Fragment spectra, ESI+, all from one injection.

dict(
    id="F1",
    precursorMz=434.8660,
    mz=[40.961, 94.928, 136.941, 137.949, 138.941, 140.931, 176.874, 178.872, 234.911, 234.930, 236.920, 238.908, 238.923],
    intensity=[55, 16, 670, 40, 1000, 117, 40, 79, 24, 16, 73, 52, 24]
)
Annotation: Likely inorganic or metal-containing ion. (p = 0.80). Observed at 4.4 min.

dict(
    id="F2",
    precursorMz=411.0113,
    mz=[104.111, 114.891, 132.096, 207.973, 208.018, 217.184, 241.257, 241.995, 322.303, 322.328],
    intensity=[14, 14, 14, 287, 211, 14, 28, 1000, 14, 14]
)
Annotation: Candidate ion formulas, none certain: C15H11N2O10S+ (score 0.29, explains 69%). Observed at 4.2 min.

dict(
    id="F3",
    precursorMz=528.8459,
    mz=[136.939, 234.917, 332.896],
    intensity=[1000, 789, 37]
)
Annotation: Likely inorganic or metal-containing ion. (p = 0.80). Observed at 4.3 min.

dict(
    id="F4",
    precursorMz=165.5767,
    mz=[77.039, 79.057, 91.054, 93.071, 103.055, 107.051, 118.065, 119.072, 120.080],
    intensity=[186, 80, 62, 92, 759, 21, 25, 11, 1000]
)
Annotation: Not annotated. The spectrum may be mixed. Observed at 4.2 min.

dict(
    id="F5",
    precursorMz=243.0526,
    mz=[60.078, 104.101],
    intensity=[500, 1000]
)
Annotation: Composition C11H12KN2O2+; not identified further. This ion alone may not settle the call. Some main peaks are unassigned, so the spectrum may be mixed. Observed at 4.2 min.

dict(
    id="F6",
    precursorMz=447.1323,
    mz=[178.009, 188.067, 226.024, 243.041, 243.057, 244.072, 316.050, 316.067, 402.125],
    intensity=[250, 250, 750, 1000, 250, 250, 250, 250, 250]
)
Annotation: Candidate ion formulas, none certain: C20H23N4O6S+ (score 0.28, explains 100%). Observed at 4.2 min.

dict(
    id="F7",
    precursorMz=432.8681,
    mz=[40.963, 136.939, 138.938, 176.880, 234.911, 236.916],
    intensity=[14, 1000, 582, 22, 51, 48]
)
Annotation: Likely inorganic or metal-containing ion. (p = 0.80). Observed at 4.4 min.

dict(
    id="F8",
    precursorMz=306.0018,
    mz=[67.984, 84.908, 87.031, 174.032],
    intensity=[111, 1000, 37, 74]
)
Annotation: Likely inorganic or metal-containing ion. (p = 0.65). Observed at 4.2 min.

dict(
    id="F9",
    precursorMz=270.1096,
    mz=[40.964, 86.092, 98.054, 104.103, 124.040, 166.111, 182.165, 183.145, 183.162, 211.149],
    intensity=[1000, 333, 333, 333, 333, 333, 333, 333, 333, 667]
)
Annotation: Composition C11H21KNO4+; not identified further. This ion alone may not settle the call. Some main peaks are unassigned, so the spectrum may be mixed. Observed at 4.2 min.

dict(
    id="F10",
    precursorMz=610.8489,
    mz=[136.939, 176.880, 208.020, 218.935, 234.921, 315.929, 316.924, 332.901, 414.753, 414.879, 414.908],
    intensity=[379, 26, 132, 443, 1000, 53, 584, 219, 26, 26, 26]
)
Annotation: Likely inorganic or metal-containing ion. (p = 0.80). Observed at 4.3 min.

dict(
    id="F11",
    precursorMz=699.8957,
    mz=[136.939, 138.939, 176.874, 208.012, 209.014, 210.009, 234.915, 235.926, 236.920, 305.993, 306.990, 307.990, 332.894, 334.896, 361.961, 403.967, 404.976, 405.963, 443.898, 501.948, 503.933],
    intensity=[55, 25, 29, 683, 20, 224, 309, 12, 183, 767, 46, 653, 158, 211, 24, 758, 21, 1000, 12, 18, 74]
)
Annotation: Likely inorganic or metal-containing ion. (p = 0.80). Observed at 4.4 min.

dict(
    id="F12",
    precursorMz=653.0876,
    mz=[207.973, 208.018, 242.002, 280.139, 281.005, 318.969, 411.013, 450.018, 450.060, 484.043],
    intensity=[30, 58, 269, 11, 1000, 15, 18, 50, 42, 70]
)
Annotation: Candidate ion formulas, none certain: C24H26N2NaO16S+ (score 0.08, explains 100%). Observed at 4.2 min.

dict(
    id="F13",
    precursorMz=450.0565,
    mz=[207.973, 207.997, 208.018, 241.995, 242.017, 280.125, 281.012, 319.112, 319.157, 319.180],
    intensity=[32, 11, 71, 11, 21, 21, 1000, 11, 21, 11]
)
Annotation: No annotation. Observed at 4.3 min.

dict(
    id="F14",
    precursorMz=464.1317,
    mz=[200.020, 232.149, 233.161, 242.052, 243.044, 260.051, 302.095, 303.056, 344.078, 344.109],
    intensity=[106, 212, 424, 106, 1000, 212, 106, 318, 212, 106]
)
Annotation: Candidate ion formulas, none certain: C17H26N3O10S+ (score 0.08, explains 100%). Observed at 4.2 min.

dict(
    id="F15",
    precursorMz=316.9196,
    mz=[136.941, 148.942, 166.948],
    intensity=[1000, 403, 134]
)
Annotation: Reads as salt cluster ion (C4H9O8PNaK2+). (p = 0.94). Observed at 4.3 min.

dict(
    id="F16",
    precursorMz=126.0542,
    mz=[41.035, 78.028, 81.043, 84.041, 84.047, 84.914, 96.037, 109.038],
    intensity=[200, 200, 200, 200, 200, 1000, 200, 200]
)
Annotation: Composition C6H8NO2+; not identified further. Possibly formed in the source. Some main peaks are unassigned, so the spectrum may be mixed. Observed at 4.2 min.

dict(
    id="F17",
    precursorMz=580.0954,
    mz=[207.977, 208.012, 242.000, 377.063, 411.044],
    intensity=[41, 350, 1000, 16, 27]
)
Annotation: Candidate ion formulas, none certain: C16H28N3O16P2+ (score 0.11, explains 100%). Observed at 4.3 min.

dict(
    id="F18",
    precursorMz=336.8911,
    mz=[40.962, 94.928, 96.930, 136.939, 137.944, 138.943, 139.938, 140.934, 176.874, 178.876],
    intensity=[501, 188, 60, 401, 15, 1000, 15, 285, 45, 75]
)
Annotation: Likely inorganic or metal-containing ion. (p = 0.80). Observed at 4.3 min.

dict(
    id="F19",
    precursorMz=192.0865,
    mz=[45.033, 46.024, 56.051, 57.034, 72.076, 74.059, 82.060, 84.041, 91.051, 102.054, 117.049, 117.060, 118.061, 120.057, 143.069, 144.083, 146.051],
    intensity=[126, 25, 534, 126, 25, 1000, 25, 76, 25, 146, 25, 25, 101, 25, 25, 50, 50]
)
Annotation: Low-mass fragments fit 102.054 C4H8NO2+, 74.059 C3H8NO+, 57.034 C3H5O+, 45.033 C2H5O+. Observed at 4.2 min.

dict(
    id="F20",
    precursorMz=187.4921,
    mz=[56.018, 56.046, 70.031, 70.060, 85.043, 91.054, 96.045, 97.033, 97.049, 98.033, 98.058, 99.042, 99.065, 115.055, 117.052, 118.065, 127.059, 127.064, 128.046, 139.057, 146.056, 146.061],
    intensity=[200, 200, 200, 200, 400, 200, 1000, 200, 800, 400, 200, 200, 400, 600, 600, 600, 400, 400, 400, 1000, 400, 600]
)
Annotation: Not annotated. The spectrum may be mixed. Observed at 4.2 min.

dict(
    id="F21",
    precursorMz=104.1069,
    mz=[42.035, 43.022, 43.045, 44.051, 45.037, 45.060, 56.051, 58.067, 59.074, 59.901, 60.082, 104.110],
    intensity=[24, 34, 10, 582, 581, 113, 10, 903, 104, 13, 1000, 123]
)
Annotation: Composition C5H14NO+; not identified further. This ion alone may not settle the call. Some main peaks are unassigned, so the spectrum may be mixed. Observed at 4.2 min.

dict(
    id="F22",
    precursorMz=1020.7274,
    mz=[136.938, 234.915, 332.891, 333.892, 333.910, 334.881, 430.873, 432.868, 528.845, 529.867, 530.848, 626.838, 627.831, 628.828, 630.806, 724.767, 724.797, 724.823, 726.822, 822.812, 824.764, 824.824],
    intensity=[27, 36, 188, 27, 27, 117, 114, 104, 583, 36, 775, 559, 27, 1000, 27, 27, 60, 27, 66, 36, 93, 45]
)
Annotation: Reads as salt cluster ion (C11H6O20F15P2Na6K2+). (p = 0.75). Observed at 4.4 min.

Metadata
Organism: Homo sapiens
Mass spectrometer: ABI Sciex 6600 TripleTOF
Genotype: wild type
Material: Cultured cells
Strain: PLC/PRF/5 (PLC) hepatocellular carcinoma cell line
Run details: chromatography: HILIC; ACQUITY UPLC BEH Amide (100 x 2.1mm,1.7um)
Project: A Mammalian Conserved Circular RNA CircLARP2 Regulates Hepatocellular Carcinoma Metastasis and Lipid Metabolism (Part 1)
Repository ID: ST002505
